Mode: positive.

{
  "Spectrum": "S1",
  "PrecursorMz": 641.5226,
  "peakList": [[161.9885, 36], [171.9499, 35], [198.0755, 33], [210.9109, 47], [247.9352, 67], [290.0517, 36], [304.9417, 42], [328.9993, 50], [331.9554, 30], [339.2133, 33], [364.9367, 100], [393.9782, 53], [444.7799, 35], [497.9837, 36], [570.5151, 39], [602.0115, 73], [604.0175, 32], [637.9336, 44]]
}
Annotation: Reads as inorganic or metal-containing ion. (p = 0.65). Eluted at 1.6 min.

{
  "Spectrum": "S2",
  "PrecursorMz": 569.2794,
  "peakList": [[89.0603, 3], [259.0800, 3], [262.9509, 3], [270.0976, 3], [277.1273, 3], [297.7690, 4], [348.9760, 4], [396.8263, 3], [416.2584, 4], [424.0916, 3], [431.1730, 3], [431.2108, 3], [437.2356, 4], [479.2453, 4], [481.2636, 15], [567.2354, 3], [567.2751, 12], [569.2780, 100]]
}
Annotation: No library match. No confident formula. Precursor loses C5H8O4 to 437.2356. Fragments with one fitting formula: 89.0603 C4H9O2+. Eluted at 2.6 min.

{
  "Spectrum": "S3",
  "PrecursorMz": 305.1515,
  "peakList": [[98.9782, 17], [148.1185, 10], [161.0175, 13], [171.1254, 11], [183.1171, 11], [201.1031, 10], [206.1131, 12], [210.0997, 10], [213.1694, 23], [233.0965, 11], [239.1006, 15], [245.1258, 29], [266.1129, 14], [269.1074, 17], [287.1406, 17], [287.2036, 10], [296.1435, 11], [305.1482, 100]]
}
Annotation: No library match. No confident formula. Precursor loses H2O to 287.1406. Eluted at 4.3 min.

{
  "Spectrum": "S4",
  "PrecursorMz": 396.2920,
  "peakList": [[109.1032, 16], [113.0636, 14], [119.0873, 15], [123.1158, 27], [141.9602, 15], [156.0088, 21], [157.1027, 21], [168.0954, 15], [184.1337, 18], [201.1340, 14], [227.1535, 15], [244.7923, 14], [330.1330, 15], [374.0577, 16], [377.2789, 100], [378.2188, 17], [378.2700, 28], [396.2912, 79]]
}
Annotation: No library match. No confident formula. Fragments with one fitting formula: 123.1158 C9H15+. Eluted at 4.5 min.

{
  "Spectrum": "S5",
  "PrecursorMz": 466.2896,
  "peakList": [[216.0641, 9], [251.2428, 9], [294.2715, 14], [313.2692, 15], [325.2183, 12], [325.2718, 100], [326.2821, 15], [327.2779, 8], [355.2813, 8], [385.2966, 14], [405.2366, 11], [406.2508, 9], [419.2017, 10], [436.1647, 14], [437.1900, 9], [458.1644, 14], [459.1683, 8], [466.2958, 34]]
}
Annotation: The ion is C22H45NO7P+. Class: Glycerophospholipids. This scan alone may not settle the call. (p = 0.93). Eluted at 5.8 min.
Fragment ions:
  325.2718 C20H37O3+
  466.2958 precursor

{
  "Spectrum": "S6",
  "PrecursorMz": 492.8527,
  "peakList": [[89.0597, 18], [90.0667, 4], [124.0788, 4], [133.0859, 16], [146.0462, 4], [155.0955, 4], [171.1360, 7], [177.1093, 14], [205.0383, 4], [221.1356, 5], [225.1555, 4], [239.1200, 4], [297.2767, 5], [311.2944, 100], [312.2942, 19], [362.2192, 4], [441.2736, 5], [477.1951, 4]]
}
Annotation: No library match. No confident formula. Fragments with one fitting formula: 133.0859 C6H13O3+, 89.0597 C4H9O2+. Eluted at 7.9 min.

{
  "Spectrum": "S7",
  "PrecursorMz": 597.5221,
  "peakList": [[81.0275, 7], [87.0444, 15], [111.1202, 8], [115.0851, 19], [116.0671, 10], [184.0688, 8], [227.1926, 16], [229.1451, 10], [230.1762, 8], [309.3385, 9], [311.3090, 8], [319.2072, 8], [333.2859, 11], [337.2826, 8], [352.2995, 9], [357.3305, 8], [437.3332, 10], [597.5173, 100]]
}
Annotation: Ion formula probably C35H69N2O5+. This scan alone may not settle the call. Eluted at 8.5 min.

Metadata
Organism or sample type: Homo sapiens
Instrument: maXis impact HD
Preparation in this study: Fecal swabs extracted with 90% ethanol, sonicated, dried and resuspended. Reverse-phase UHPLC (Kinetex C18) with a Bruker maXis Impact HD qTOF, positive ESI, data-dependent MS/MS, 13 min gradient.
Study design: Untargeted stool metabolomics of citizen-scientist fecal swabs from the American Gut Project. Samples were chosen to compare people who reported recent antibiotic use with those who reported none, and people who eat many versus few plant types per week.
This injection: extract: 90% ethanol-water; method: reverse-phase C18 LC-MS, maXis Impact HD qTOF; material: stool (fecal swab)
Dataset: American Gut Phase 1 - Metabolomics
Tags: human, stool, fecal, metabolome
